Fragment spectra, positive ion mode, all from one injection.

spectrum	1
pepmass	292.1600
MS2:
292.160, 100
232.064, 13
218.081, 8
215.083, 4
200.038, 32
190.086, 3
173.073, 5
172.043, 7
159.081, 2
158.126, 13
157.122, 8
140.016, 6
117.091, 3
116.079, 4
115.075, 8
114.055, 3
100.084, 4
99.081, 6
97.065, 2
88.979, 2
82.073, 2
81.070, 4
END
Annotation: Fragments with one fitting formula: 81.070 C6H9+. No formula scored well. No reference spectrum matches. RT 443 s.

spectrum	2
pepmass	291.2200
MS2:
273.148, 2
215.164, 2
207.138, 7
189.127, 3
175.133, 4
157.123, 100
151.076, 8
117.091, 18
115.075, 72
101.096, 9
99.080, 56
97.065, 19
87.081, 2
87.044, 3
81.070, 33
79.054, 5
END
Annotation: Fragments with one fitting formula: 101.096 C6H13O+, 99.080 C6H11O+, 81.070 C6H9+. No formula scored well. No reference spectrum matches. RT 444 s.

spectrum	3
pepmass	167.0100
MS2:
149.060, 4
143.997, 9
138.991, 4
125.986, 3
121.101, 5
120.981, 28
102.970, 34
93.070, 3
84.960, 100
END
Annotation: Reads as calcium adduct ion (CaC3H8N2O2Na+). (p = 0.86). RT 446 s.

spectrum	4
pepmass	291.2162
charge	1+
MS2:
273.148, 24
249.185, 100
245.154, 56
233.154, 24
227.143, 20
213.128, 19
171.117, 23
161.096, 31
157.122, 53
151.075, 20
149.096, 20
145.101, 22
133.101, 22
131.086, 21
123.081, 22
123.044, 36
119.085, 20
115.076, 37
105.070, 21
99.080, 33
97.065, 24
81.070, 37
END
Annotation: Best ion formula, uncertain: C15H31O5+. This scan alone may not settle the call. (p = 0.80). RT 449 s.
Fragment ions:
- 81.070 C6H9+
- 97.065 C6H9O+ loss of C9H22O4
- 99.080 C6H11O+ loss of C9H20O4
- 105.070 C8H9+ loss of C7H22O5
- 115.076 C6H11O2+ loss of C9H20O3
- 119.085 C9H11+ loss of C6H20O5
- 123.044 C7H7O2+ loss of C8H24O3
- 123.081 C8H11O+ loss of C7H20O4
- 131.086 C10H11+ loss of C5H20O5
- 133.101 C10H13+ loss of C5H18O5
- 145.101 C11H13+ loss of C4H18O5
- 149.096 C10H13O+ loss of C5H18O4
- 151.075 C9H11O2+ loss of C6H20O3
- 157.122 C9H17O2+ loss of C6H14O3
Ranked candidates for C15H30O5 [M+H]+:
- C=CCOCC(C)OCC(C)OCC(C)OCC(C)O (23%)
- C=CCOCC(CC)(CO)COCC(CC)(CO)CO (17%)
- none of these (60%)

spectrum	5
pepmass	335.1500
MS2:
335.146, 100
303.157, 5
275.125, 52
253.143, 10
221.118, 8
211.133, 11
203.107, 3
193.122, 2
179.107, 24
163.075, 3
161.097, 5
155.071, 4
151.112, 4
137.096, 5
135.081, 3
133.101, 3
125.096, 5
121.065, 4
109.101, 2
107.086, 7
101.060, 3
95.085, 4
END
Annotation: Fragments with one fitting formula: 155.071 C8H11O3+, 151.112 C10H15O+, 137.096 C9H13O+, 135.081 C9H11O+, 133.101 C10H13+, 125.096 C8H13O+, 121.065 C8H9O+, 107.086 C8H11+, 95.085 C7H11+. No formula scored well. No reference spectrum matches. RT 450 s.

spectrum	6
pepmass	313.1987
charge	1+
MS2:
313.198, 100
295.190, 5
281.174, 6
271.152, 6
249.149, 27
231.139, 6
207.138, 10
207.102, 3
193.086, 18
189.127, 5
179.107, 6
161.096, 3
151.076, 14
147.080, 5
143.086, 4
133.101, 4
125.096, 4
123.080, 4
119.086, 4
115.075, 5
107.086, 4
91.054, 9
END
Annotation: Precursor loses C3H6 to 271.152. Fragments with one fitting formula: 143.086 C11H11+, 133.101 C10H13+, 119.086 C9H11+, 115.075 C6H11O2+, 107.086 C8H11+, 91.054 C7H7+. No formula scored well. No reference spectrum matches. RT 451 s.

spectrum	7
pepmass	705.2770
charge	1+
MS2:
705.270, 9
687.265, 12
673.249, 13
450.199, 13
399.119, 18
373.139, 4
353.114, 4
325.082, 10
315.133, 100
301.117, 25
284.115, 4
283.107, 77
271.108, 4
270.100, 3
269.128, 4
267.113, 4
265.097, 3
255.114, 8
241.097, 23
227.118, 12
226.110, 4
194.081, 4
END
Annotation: Likely formula C36H40N4O11 ([M+H]+, ion C36H41N4O11+). (p = 0.85). RT 453 s.
Fragment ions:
- 194.081 C10H12NO3+
- 227.118 C14H15N2O+
- 241.097 C14H13N2O2+
- 255.114 C15H15N2O2+
- 269.128 C16H17N2O2+
- 271.108 C15H15N2O3+
- 283.107 C16H15N2O3+
- 301.117 C16H17N2O4+
- 315.133 C17H19N2O4+
- 325.082 C17H13N2O5+
- 399.119 C20H19N2O7+
- 450.199 C19H32NO11+
- 673.249 C35H37N4O10+ loss of CH4O
- 687.265 C36H39N4O10+ loss of H2O
- 705.270 C36H41N4O11+ precursor

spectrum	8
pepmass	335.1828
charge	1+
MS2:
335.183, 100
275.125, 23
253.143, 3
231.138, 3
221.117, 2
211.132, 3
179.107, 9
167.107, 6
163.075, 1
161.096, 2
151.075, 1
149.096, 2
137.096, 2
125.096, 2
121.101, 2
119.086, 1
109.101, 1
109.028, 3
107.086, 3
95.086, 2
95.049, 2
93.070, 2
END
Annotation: Best ion formula, uncertain: C17H28NaO5+. This scan alone may not settle the call. (p = 0.85). RT 454 s.
Fragment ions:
- 93.070 C7H9+
- 95.049 C6H7O+
- 95.086 C7H11+
- 107.086 C8H11+
- 109.028 C6H5O2+
- 109.101 C8H13+
- 119.086 C9H11+
- 121.101 C9H13+
- 125.096 C8H13O+
- 137.096 C9H13O+ loss of C8H15NaO4
- 149.096 C10H13O+ loss of C7H15NaO4
- 151.075 C9H11O2+ loss of C8H17NaO3
- 161.096 C11H13O+ loss of C6H15NaO4
- 163.075 C10H11O2+ loss of C7H17NaO3
- 167.107 C10H15O2+ loss of C7H13NaO3
- 179.107 C11H15O2+ loss of C6H13NaO3
- 211.132 C12H19O3+ loss of C5H9NaO2
- 221.117 C13H17O3+ loss of C4H11NaO2
- 231.138 C15H19O2+ loss of C2H9NaO3
- 253.143 C14H21O4+ loss of C3H7NaO
- 275.125 C14H20NaO4+ loss of C3H8O
- 335.183 C17H28NaO5+ precursor

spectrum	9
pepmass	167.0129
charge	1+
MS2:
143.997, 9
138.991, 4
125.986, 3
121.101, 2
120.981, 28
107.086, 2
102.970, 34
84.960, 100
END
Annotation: Likely inorganic or metal-containing ion. (p = 0.80). RT 455 s.

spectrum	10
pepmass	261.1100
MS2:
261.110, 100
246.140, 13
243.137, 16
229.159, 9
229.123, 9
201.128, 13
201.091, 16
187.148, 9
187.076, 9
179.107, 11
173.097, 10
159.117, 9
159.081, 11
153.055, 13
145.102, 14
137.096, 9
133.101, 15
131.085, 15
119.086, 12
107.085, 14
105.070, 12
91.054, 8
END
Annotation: Likely formula C13H18O4 ([M+Na]+, ion C13H18NaO4+). This scan alone may not settle the call. (p = 0.83). RT 456 s.
Fragment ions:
- 91.054 C7H7+ loss of C6H11NaO4
- 105.070 C8H9+ loss of C5H9NaO4
- 107.085 C8H11+ loss of C5H7NaO4
- 119.086 C9H11+ loss of C4H7NaO4
- 131.085 C10H11+ loss of C3H7NaO4
- 133.101 C10H13+ loss of C3H5NaO4
- 137.096 C9H13O+ loss of C4H5NaO3
- 145.102 C11H13+ loss of C2H5NaO4
- 153.055 C8H9O3+ loss of C5H9NaO
- 159.081 C11H11O+ loss of C2H7NaO3
- 159.117 C12H15+ loss of CH3NaO4
- 173.097 C12H13O+ loss of CH5NaO3
- 179.107 C11H15O2+ loss of C2H3NaO2
- 187.076 C12H11O2+ loss of CH7NaO2
- 201.091 C13H13O2+ loss of H5NaO2
- 261.110 C13H18NaO4+ precursor

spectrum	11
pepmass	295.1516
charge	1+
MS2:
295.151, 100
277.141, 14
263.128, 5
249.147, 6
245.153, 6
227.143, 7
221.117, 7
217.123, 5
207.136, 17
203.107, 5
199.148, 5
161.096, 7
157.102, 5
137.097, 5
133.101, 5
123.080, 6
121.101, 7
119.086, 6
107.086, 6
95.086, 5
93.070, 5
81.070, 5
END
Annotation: Best ion formula, uncertain: C14H24NaO5+. (p = 0.83). RT 456 s.
Fragment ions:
- 81.070 C6H9+
- 93.070 C7H9+
- 95.086 C7H11+
- 107.086 C8H11+ loss of C6H13NaO5
- 119.086 C9H11+ loss of C5H13NaO5
- 121.101 C9H13+ loss of C5H11NaO5
- 123.080 C8H11O+ loss of C6H13NaO4
- 133.101 C10H13+ loss of C4H11NaO5
- 137.097 C9H13O+ loss of C5H11NaO4
- 157.102 C12H13+ loss of C2H11NaO5
- 161.096 C11H13O+ loss of C3H11NaO4
- 203.107 C13H15O2+ loss of CH9NaO3
- 207.136 C11H20NaO2+ loss of C3H4O3
- 217.123 C14H17O2+ loss of H7NaO3
- 221.117 C13H17O3+ loss of CH7NaO2
- 249.147 C13H22NaO3+ loss of CH2O2
- 277.141 C14H22NaO4+ loss of H2O
- 295.151 C14H24NaO5+ precursor

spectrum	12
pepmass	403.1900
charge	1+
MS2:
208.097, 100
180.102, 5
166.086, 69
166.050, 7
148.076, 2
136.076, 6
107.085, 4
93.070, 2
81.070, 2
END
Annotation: Fragments with one fitting formula: 136.076 C8H10NO+. Tentative formulas, best first: C18H31N2O6S+, score 0.47. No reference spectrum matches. RT 457 s.

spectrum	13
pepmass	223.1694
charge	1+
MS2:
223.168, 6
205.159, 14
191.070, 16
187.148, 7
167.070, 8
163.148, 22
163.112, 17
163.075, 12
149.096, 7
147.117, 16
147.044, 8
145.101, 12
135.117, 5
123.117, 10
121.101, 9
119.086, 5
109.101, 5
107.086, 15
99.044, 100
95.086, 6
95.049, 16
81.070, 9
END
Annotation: Likely formula C14H22O2 ([M+H]+, ion C14H23O2+). (p = 0.79). RT 460 s.
Fragment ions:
- 81.070 C6H9+ loss of C8H14O2
- 95.049 C6H7O+ loss of C8H16O
- 95.086 C7H11+ loss of C7H12O2
- 99.044 C5H7O2+ loss of C9H16
- 107.086 C8H11+ loss of C6H12O2
- 109.101 C8H13+ loss of C6H10O2
- 119.086 C9H11+ loss of C5H12O2
- 121.101 C9H13+ loss of C5H10O2
- 123.117 C9H15+ loss of C5H8O2
- 135.117 C10H15+ loss of C4H8O2
- 145.101 C11H13+ loss of C3H10O2
- 147.117 C11H15+ loss of C3H8O2
- 149.096 C10H13O+ loss of C4H10O
- 163.112 C11H15O+ loss of C3H8O
- 163.148 C12H19+ loss of C2H4O2
- 187.148 C14H19+ loss of 2 H2O
- 205.159 C14H21O+ loss of H2O
- 223.168 C14H23O2+ precursor

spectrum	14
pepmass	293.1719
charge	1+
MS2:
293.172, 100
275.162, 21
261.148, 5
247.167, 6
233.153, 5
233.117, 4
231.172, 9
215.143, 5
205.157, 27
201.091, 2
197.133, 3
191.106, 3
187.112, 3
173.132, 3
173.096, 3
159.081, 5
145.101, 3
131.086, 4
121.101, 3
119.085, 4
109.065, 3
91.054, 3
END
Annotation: Likely formula C15H26O4 ([M+Na]+, ion C15H26NaO4+). (p = 0.77). RT 461 s.
Fragment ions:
- 91.054 C7H7+
- 109.065 C7H9O+ loss of C8H17NaO3
- 119.085 C9H11+ loss of C6H15NaO4
- 121.101 C9H13+ loss of C6H13NaO4
- 131.086 C10H11+ loss of C5H15NaO4
- 145.101 C11H13+ loss of C4H13NaO4
- 159.081 C11H11O+ loss of C4H15NaO3
- 173.096 C12H13O+ loss of C3H13NaO3
- 173.132 C13H17+ loss of C2H9NaO4
- 187.112 C13H15O+ loss of C2H11NaO3
- 197.133 C15H17+ loss of H9NaO4
- 205.157 C12H22NaO+ loss of C3H4O3
- 215.143 C15H19O+ loss of H7NaO3
- 231.172 C14H24NaO+ loss of CH2O3
- 233.153 C15H21O2+ loss of H5NaO2
- 247.167 C14H24NaO2+ loss of CH2O2
- 275.162 C15H24NaO3+ loss of H2O
- 293.172 C15H26NaO4+ precursor

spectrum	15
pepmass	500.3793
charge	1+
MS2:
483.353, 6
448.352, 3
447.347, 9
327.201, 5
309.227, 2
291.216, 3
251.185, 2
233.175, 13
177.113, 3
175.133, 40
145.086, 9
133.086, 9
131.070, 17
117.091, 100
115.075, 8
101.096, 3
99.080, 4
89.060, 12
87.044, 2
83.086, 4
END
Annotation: Likely PPG (8), CC(O)COC(C)COC(C)COC(C)COC(C)COC(C)COC(C)COC(C)CO (C24H50O9, [M+NH4]+). Class: Organooxygen compounds. (p = 0.75). RT 464 s.
Fragment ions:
- 83.086 C6H11+
- 89.060 C4H9O2+
- 115.075 C6H11O2+
- 117.091 C6H13O2+
- 131.070 C6H11O3+
- 133.086 C6H13O3+
- 145.086 C7H13O3+
- 175.133 C9H19O3+
- 233.175 C12H25O4+
- 327.201 C14H31O8+ loss of C10H23NO
- 483.353 C24H51O9+ loss of NH3
Ranked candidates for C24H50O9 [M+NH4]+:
- PPG (8), CC(O)COC(C)COC(C)COC(C)COC(C)COC(C)COC(C)COC(C)CO (75%)
- OCCCOCCCOCCCOCCCOCCCOCCCOCCCOCCCO (5%)
- CC(O)COC(C)COC(C)COC(C)COCC(C)OCC(C)OCC(C)OCC(C)O (4%)
- none of these (16%)

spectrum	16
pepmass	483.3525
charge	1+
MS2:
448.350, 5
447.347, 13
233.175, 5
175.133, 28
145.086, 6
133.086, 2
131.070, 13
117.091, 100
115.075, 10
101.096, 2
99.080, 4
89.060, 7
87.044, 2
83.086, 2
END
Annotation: [M+H]+ of C24H50O9; best candidate, uncertain: PPG (8), CC(O)COC(C)COC(C)COC(C)COC(C)COC(C)COC(C)COC(C)CO. Class: Organooxygen compounds. (p = 0.60). RT 465 s.
Fragment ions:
- 89.060 C4H9O2+
- 99.080 C6H11O+
- 115.075 C6H11O2+
- 117.091 C6H13O2+
- 131.070 C6H11O3+
- 145.086 C7H13O3+
- 175.133 C9H19O3+
- 233.175 C12H25O4+
Ranked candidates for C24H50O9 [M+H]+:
- PPG (8), CC(O)COC(C)COC(C)COC(C)COC(C)COC(C)COC(C)COC(C)CO (60%)
- CC(O)COC(C)COC(C)COC(C)COCC(C)OCC(C)OCC(C)OCC(C)O (6%)
- OCCCOCCCOCCCOCCCOCCCOCCCOCCCOCCCO (6%)
- none of these (28%)

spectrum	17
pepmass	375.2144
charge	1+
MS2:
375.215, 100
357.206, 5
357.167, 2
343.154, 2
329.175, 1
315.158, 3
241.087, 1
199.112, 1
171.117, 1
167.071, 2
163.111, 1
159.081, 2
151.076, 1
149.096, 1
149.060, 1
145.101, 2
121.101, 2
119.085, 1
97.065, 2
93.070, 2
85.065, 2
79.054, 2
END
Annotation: Likely formula C20H32O5 ([M+Na]+, ion C20H32NaO5+). (p = 1.00). RT 466 s.
Fragment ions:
- 79.054 C6H7+
- 85.065 C5H9O+
- 93.070 C7H9+
- 97.065 C6H9O+
- 119.085 C9H11+
- 121.101 C9H13+
- 145.101 C11H13+
- 149.060 C9H9O2+
- 149.096 C10H13O+
- 151.076 C9H11O2+
- 159.081 C11H11O+
- 163.111 C11H15O+
- 167.071 C9H11O3+
- 171.117 C13H15+
- 199.112 C14H15O+ loss of C6H17NaO4
- 315.158 C17H24NaO4+ loss of C3H8O
- 375.215 C20H32NaO5+ precursor
Ranked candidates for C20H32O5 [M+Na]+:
- PGI2, CCCCCC(O)C=CC1C(O)CC2OC(=CCCCC(=O)O)CC21 (44%)
- Grayanotoxin II, C=C1C2CCC3C(O)C2(CC(O)C2(O)C1CC(O)C2(C)C)CC3(C)O (9%)
- none of these (47%)

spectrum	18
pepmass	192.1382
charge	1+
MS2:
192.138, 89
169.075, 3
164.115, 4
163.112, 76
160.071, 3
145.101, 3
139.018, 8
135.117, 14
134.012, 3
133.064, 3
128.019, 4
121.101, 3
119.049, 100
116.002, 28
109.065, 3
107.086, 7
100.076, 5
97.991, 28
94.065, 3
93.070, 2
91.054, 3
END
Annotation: Ion formula C12H18NO+; adduct and structure open. Class: Benzene and substituted derivatives. This scan alone may not settle the call. (p = 0.98). RT 470 s.
Fragment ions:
- 100.076 C5H10NO+ loss of C7H8
- 107.086 C8H11+ loss of C4H7NO
- 119.049 C8H7O+ loss of C4H11N
- 135.117 C10H15+ loss of C2H3NO
- 163.112 C11H15O+ loss of CH3N
- 192.138 C12H18NO+ precursor

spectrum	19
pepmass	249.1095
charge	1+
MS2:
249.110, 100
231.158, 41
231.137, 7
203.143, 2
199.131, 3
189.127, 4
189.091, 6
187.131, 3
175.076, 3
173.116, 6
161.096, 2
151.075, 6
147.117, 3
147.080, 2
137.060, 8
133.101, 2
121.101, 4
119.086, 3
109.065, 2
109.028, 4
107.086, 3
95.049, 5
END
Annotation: Ion formula C12H18NaO4+; adduct and structure open. This scan alone may not settle the call. RT 472 s.

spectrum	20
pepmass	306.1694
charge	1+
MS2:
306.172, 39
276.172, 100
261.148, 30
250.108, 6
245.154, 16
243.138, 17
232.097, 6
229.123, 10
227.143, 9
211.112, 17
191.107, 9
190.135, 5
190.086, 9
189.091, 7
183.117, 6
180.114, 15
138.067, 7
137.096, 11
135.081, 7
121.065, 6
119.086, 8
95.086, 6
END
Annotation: Precursor loses CH3NO to 261.148. Tentative formulas, best first: C17H24NO4+, score 0.78. Assuming C17H24NO4+: fragments: 261.148 C16H21O3+, 250.108 C13H16NO4+, 245.154 C16H21O2+, 243.138 C16H19O2+, 232.097 C13H14NO3+, 229.123 C15H17O2+, 227.143 C16H19O+, 211.112 C15H15O+, 191.107 C12H15O2+, 190.086 C11H12NO2+, 189.091 C12H13O2+, 183.117 C14H15+, 137.096 C9H13O+, 135.081 C9H11O+, 121.065 C8H9O+, 119.086 C9H11+, 95.086 C7H11+. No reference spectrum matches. RT 476 s.

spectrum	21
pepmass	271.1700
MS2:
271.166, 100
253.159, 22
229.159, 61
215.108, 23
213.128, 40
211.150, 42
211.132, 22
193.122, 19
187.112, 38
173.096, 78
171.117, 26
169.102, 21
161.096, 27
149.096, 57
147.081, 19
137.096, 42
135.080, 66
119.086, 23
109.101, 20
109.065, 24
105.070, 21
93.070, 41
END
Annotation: Precursor loses H2O to 253.159, C2H2O to 229.159, C4H8 to 215.108, C2H4O2 to 211.150. Tentative formulas, best first: C18H23O2+, score 0.84. Assuming C18H23O2+: fragment formulas: 253.159 C18H21O+, 229.159 C16H21O+, 213.128 C15H17O+, 193.122 C12H17O2+, 187.112 C13H15O+, 173.096 C12H13O+, 171.117 C13H15+, 169.102 C13H13+, 161.096 C11H13O+, 149.096 C10H13O+, 147.081 C10H11O+, 137.096 C9H13O+, 135.080 C9H11O+, 119.086 C9H11+, 109.101 C8H13+, 109.065 C7H9O+, 105.070 C8H9+, 93.070 C7H9+. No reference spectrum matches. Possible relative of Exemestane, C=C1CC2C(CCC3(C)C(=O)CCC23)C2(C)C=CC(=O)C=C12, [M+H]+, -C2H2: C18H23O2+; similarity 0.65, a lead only. RT 477 s.

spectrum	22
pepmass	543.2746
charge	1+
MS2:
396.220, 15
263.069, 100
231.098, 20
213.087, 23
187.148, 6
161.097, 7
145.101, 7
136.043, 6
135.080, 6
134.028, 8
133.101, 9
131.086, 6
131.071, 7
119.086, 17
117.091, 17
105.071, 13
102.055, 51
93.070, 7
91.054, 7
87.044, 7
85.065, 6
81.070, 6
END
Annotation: Fragments with one fitting formula: 145.101 C11H13+, 135.080 C9H11O+, 133.101 C10H13+, 131.086 C10H11+, 131.071 C6H11O3+, 119.086 C9H11+, 117.091 C6H13O2+, 105.071 C8H9+, 102.055 C4H8NO2+, 93.070 C7H9+, 91.054 C7H7+, 87.044 C4H7O2+, 85.065 C5H9O+, 81.070 C6H9+. Tentative formulas, best first: C26H43N2O8S+, score 0.13. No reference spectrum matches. RT 478 s.

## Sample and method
Species: Pseudo-nitzschia delicatissima
Instrument: Q-Exactive
Sample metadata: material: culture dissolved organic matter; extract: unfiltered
Study: Pseudonitzschia Metabolomes
